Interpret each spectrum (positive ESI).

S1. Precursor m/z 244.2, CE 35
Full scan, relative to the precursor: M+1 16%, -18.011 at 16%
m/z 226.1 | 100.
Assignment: Ion formula probably C13H26NO3+. A better scan would help confirm this. Elutes at 31.8 min.

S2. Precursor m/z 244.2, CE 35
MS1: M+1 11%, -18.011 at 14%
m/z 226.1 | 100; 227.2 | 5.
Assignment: Ion formula C13H26NO3+; adduct and structure open. A better scan would help confirm this. Elutes at 31.7 min.

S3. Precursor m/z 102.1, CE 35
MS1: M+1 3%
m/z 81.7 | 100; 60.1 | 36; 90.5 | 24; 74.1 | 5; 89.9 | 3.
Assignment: Ion formula probably C5H12NO+. A better scan would help confirm this. Elutes at 31.7 min.

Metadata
Listed for the study as a whole: Physcomitrium patens, blank sample
MS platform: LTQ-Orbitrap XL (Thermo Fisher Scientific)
Run details: organism: Physcomitrium patens; treatment: 18O treatment; tissue: gametophore; strain: Gransden
Title: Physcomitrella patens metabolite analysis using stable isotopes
